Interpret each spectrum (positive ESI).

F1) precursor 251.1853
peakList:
  57.0337: 129  # C3H5O+
  59.0495: 1000  # C3H7O+
  61.9699: 44
  64.9750: 45
  114.8928: 56
  117.0913: 77  # C6H13O2+
  117.0986: 44
  176.8756: 131
  202.2172: 53
  237.0926: 44
ID: [M+H]+ of C12H26O5; best candidate, uncertain: Tetrapropylene glycol, CC(O)COC(C)COC(C)COC(C)CO. A better scan would help confirm this. Confidence 0.59. It comes off at 20.9 min. CE 35.
Chance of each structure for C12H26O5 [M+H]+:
  59% Tetrapropylene glycol, CC(O)COC(C)COC(C)COC(C)CO
  4% CC(O)COC(C)COCC(C)OCC(C)O
  37% something else

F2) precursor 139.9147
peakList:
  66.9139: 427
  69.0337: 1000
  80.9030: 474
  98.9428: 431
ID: Reads as inorganic or metal-containing ion. Confidence 0.65. It comes off at 20.8 min. CE 35.

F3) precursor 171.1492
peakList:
  55.0544: 256  # C4H7+
  67.9091: 138
  72.0448: 1000  # C3H6NO+ (C6H13N lost)
  83.0859: 162  # C6H11+ (C3H8N2O lost)
  89.0712: 507  # C3H9N2O+ (C6H10 lost)
  94.9299: 260
  96.1159: 126
  96.1252: 126
  96.9219: 159
  112.8960: 343
  121.0399: 120
  153.8182: 129
  171.1499: 614  # precursor
ID: Likely formula C9H18N2O ([M+H]+, ion C9H19N2O+). A better scan would help confirm this. Confidence 0.89. It comes off at 20.8 min. CE 35.
Chance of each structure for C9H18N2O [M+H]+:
  35% 3-Cyclohexyl-1,1-dimethylurea, CN(C)C(=O)NC1CCCCC1
  65% something else

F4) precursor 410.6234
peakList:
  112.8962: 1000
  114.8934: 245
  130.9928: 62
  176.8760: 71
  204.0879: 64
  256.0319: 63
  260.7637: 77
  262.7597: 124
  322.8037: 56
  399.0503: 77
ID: Reads as inorganic or metal-containing ion. A better scan would help confirm this. Confidence 0.78. It comes off at 20.8 min. CE 35.

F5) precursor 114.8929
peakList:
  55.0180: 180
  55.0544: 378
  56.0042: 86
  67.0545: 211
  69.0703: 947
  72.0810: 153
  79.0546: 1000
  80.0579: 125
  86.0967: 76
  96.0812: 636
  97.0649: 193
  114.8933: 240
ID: Formula: undetermined. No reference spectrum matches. It comes off at 20.9 min. CE 35.

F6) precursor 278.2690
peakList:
  57.0703: 355  # C4H9+
  59.0495: 1000  # C3H7O+
  71.0859: 376  # C5H11+
  85.1016: 266  # C6H13+
  86.0319: 30
  98.1158: 37
  103.0758: 800  # C5H11O2+
  121.0864: 187  # C5H13O3+
  139.1650: 42
  149.0237: 75
  181.1425: 29
  197.8003: 33
  219.0577: 60
  261.2442: 32
ID: Tentatively 1-[2-(2-methoxyethoxy)ethoxy]decane, CCCCCCCCCCOCCOCCOC or a related isomer (C15H32O3, [M+NH4]+). Confidence 0.52. It comes off at 20.9 min. CE 35.
Chance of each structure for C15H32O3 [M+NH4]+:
  52% 1-[2-(2-methoxyethoxy)ethoxy]decane, CCCCCCCCCCOCCOCCOC
  4% 2-(1-decoxypropan-2-yloxy)ethanol, CCCCCCCCCCOCC(C)OCCO
  44% something else

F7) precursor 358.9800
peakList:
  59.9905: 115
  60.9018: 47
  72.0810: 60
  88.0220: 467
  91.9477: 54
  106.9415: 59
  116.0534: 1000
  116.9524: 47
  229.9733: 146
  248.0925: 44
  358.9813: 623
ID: Probably not a sample metabolite as such: aluminium adduct ion, AlC15H8O7S+. Confidence 0.62. It comes off at 20.9 min. CE 35.

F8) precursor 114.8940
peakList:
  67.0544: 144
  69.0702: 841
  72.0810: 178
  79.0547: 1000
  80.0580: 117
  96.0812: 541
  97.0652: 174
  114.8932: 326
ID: Formula: undetermined. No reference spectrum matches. It comes off at 20.8 min. CE 35.

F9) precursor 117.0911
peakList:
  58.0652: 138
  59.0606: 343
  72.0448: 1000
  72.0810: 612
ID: Likely formula C6H12O2 ([M+H]+, ion C6H13O2+). Some main peaks are unassigned, so the spectrum may be mixed. The spectrum may be mixed. It comes off at 20.8 min. CE 35.

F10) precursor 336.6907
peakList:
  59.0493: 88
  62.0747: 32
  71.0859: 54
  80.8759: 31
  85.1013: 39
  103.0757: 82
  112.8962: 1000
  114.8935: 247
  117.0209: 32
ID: Reads as inorganic or metal-containing ion. Confidence 0.80. It comes off at 20.9 min. CE 35.

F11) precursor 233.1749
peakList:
  56.0257: 240
  57.0337: 1000  # C3H5O+
  59.0493: 960  # C3H7O+
  142.9536: 240
  144.0224: 240
  177.2188: 259
  197.0574: 223
ID: Ion formula probably C12H25O4+. Confidence 0.88. It comes off at 20.9 min. CE 35.
Chance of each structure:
  14% Tetrapropylene glycol, CC(O)COC(C)COC(C)COC(C)CO as [M+H-H2O]+
  5% 3-[3-(3-prop-2-enoxypropoxy)propoxy]propan-1-ol, C=CCOCCCOCCCOCCCO as [M+H]+
  81% something else

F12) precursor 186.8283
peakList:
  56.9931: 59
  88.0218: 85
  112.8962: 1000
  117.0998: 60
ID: Reads as inorganic or metal-containing ion. A better scan would help confirm this. Confidence 0.78. It comes off at 20.9 min. CE 35.

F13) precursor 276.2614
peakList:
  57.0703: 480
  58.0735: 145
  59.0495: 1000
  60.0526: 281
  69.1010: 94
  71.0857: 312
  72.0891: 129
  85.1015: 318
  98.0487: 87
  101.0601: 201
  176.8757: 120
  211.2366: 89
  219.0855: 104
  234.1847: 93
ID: Likely formula C16H34O3 ([M+H]+, ion C16H35O3+). What was isolated is the M+1 isotope of that ion. Confidence 0.92. It comes off at 20.9 min. CE 35.

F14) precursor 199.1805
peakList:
  55.0545: 117  # C4H7+
  68.9845: 130
  74.0969: 1000  # C4H12N+
  84.0810: 166  # C5H10N+
  117.8864: 140
  199.1811: 469  # precursor
ID: Ion formula probably C11H23N2O+. Confidence 0.89. It comes off at 20.8 min. CE 35.
Chance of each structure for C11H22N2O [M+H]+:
  28% 1-butyl-3-cyclohexylurea, CCCCNC(=O)NC1CCCCC1
  11% 3-cyclohexyl-1,1-diethylurea, CCN(CC)C(=O)NC1CCCCC1
  4% N,N-diethyl-3-(2-methylprop-2-enylamino)propanamide, C=C(C)CNCCC(=O)N(CC)CC
  57% something else

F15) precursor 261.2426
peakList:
  57.0703: 357  # C4H9+
  59.0495: 831  # C3H7O+
  61.0531: 40
  71.0859: 233  # C5H11+
  85.1014: 170  # C6H13+
  103.0758: 417  # C5H11O2+
  112.8962: 1000
  141.1137: 37
  200.0893: 39
ID: Likely formula C15H32O3 ([M+H]+, ion C15H33O3+). Confidence 0.96. It comes off at 20.9 min. CE 35.
Chance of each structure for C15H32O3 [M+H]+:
  45% 1-[2-(2-methoxyethoxy)ethoxy]decane, CCCCCCCCCCOCCOCCOC
  55% something else

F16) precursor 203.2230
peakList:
  58.0654: 109  # C3H8N+
  84.0812: 603  # C5H10N+
  112.1125: 1000
  129.1391: 659  # C7H17N2+ (*CCCCNCCCN)
  149.8201: 78
  149.9787: 135
  149.9952: 139
  150.0045: 84
  203.2239: 103  # precursor
ID: C10H26N4, seen as [M+H]+; assigned to Spermine, NCCCNCCCCNCCCN. Confidence 0.91. It comes off at 20.9 min. CE 35.
Chance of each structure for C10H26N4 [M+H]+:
  91% Spermine, NCCCNCCCCNCCCN
  9% something else

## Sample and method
Species: Vibrio cholerae
Acquired on: Thermo Fusion Orbitrap
Sample: method: hilic pos; material: bacterial cells; strain: N16961 background; genotype: wild type; sample source: Bacterial origin
Study: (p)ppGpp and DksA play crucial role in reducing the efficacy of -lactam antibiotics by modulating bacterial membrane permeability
